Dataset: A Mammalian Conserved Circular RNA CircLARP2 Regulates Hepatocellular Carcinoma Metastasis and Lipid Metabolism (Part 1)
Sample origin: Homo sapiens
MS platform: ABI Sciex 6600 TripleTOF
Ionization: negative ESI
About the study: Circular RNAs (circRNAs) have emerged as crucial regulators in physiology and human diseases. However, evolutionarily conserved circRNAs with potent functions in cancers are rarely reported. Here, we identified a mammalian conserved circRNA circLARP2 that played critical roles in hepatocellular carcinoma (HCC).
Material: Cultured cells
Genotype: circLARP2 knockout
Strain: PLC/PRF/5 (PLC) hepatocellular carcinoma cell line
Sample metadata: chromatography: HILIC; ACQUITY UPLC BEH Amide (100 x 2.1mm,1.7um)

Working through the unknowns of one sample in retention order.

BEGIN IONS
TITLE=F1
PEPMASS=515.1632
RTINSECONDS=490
78.9581 6
96.9679 6
111.0227 6
128.0348 100 C5H6NO3-
158.9255 75
176.9311 9
238.8849 6
238.8979 6
239.0760 56 C8H15O8-
257.0815 6
272.9525 6
273.9610 9
288.0145 6
306.1057 6 C8H20NO11-
350.1003 6 C15H16N3O7-
368.1070 6
368.1313 6 C12H22N3O10-
385.9908 24
403.9965 15
418.1838 6
453.1635 6 C19H25N4O9- (CH2O3 lost)
465.9471 6
483.9616 9
483.9894 6
497.1476 12 C20H25N4O11- (H2O lost)
515.1628 73 C20H27N4O12- precursor
END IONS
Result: Ion C20H27N4O12-, likely [M-H]- of C20H28N4O12; structure open. A better scan would help confirm this.
Chance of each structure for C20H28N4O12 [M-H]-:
  O=C(O)CCC(NC(=O)C(CCC(=O)O)NC(=O)C(CCC(=O)O)NC(=O)C1CCC(=O)N1)C(=O)O (in silico) 0.10
  O=C(O)CCC1NC(=O)C(CCC(=O)O)NC(=O)C(CCC(=O)O)NC(=O)C(CCC(=O)O)NC1=O (in silico) 0.05
  other 0.85

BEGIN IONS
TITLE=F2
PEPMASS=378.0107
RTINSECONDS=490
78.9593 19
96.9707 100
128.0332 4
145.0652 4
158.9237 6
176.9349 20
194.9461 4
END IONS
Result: Likely inorganic or metal-containing ion.

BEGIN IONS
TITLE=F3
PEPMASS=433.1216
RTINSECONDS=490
71.0165 16
78.9606 33
96.9735 100
114.0200 16 C4H4NO3-
114.9974 16
128.0332 49
132.0324 33
145.0618 33 C5H9N2O3-
155.0453 16 C6H7N2O3-
176.9236 33
176.9405 33
184.0743 16 C5H15NO4P-
184.9790 16
224.0590 16
229.0226 16 C4H10N2O7P-
236.9018 33
239.0630 16
280.0789 33 C6H19NO9P-
282.0671 16
283.0474 16
299.0786 16 C12H16N2O5P-
299.0883 16
300.0928 16
312.0368 16
312.9484 33
312.9857 16
318.0950 16 C9H21NO9P-
397.0983 16 C13H22N2O10P- (2 H2O lost)
415.0891 16
END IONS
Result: Ion C13H26N2O12P-, likely [M+HCOO]- of C12H25N2O10P; structure open. This ion alone may not settle the call.

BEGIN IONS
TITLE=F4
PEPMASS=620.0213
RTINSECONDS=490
78.9593 6 O3P-
96.9693 2
158.9273 5
174.9815 2
176.9293 3
192.9853 2
211.0062 2
241.0114 4
254.9412 3
272.9572 21
280.0201 3
290.9718 13
314.0655 2
315.0648 3
320.9785 4
323.0259 54
324.0318 4
328.0380 2
338.8501 2
352.9245 3
370.9269 3
380.0125 3
384.9673 3
390.0013 2
403.0002 4
408.0113 62
409.0110 3
426.0129 6
484.9730 13
487.9730 5
505.9871 12
522.0330 12
540.0488 9
565.0406 22
602.0203 13
620.0186 100 C15H21N5O16P3- precursor
END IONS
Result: Ion formula probably C15H21N5O16P3-.
Chance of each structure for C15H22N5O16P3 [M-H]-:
  ADP-ribose 1"-2" cyclic phosphate, Nc1ncnc2c1ncn2C1OC(COP(=O)(O)OP(=O)(O)OCC2OC3OP(=O)(O)OC3C2O)C(O)C1O 0.41
  2'-phospho-cyclic ADP-ribose, Nc1c2ncn3c2nc[n+]1C1OC(COP(=O)(O)OP(=O)([O-])OCC2OC3C(OP(=O)(O)O)C2O)C(O)C1O 0.12
  other 0.47

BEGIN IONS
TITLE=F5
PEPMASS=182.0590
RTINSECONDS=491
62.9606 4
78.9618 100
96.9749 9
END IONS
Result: Composition C5H13NO4P-; not identified further. This ion alone may not settle the call. Some main peaks are unassigned, so the spectrum may be mixed.

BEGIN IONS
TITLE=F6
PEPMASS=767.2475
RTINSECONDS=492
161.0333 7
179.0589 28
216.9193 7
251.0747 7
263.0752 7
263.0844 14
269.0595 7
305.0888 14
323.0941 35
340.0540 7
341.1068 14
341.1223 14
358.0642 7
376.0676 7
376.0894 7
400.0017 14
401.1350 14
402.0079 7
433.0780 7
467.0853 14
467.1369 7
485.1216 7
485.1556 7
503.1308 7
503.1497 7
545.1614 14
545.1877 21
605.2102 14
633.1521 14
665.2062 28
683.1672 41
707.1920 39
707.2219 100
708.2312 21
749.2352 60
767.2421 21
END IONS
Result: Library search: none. No confident formula. Neutral losses: H2O to 749.2352, C2H4O2 to 707.2219.

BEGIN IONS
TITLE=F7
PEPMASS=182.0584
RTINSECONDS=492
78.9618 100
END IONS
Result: Composition C5H13NO4P-; not identified further. This ion alone may not settle the call. Some main peaks are unassigned, so the spectrum may be mixed.

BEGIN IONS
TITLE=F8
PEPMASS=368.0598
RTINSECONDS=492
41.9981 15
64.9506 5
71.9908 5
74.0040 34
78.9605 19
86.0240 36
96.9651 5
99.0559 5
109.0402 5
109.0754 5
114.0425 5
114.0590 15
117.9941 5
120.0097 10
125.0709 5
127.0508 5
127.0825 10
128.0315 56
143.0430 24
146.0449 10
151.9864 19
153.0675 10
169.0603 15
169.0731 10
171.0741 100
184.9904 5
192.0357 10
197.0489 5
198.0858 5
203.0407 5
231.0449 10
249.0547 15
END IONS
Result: Composition C11H18N3O7S2-; not identified further.

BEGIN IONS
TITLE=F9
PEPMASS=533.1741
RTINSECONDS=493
78.9593 6
96.9693 20
128.0364 27 C5H6NO3-
146.0399 3
185.0880 3
195.0796 3
239.0630 9
257.0726 9
257.0906 9
275.0855 6
280.0319 6 C8H10NO10-
314.0033 3
323.0360 3 C9H11N2O11-
324.1204 3 C14H18N3O6-
332.0944 3 C8H18N3O11-
342.1326 6
350.1004 3 C15H16N3O7-
368.1017 9
386.1206 15 C15H20N3O9-
402.9974 6
404.1237 15
405.1412 3
471.1451 6
515.1342 3
533.1679 100 C20H29N4O13- precursor
END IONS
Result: Ion formula probably C20H29N4O13-. This ion alone may not settle the call.

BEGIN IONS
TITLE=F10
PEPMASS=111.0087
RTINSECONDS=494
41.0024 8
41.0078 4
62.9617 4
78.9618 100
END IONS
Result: Composition C5H3O3-; not identified further. Some main peaks are unassigned, so the spectrum may be mixed.

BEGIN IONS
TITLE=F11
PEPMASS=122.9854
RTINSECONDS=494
62.9673 6
78.9581 100 O3P- (C2H4O lost)
END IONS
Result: Ion C2H4O4P-, likely [M-H]- of C2H5O4P; structure open.
Chance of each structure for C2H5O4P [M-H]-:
  1-hydroxyethenylphosphonic acid, C=C(O)P(=O)(O)O 0.18
  phosphonoacetaldehyde, O=CCP(=O)(O)O 0.18
  oxiran-2-ylphosphonic acid, O=P(O)(O)C1CO1 0.10
  other 0.54

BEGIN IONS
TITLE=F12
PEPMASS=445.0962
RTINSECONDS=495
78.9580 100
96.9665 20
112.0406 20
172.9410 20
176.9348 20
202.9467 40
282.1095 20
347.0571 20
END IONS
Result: Likely inorganic or metal-containing ion.

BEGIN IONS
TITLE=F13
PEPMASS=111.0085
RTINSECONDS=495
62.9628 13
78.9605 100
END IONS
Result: Ion C5H3O3-, likely [M-H]- of C5H4O3; structure open. Some main peaks are unassigned, so the spectrum may be mixed.

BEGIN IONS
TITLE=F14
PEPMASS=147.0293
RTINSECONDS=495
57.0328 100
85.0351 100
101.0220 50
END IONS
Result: Ion formula probably C5H7O5-. Some main peaks are unassigned, so the spectrum may be mixed.

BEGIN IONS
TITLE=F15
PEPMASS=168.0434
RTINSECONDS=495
78.9580 100 O3P- (C4H11NO lost)
END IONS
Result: Ion C4H11NO4P-, likely [M-H]- of C4H12NO4P; structure open. Class: Organic phosphoric acids and derivatives.
Chance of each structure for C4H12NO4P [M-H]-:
  Demanyl phosphate, CN(C)CCOP(=O)(O)O 0.34
  2-(ethylamino)ethyl dihydrogen phosphate, CCNCCOP(=O)(O)O 0.05
  other 0.61

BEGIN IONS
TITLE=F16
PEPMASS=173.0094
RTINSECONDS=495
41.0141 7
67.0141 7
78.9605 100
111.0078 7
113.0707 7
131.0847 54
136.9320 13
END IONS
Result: Composition C6H5O6-; not identified further. This ion alone may not settle the call. Some main peaks are unassigned, so the spectrum may be mixed.
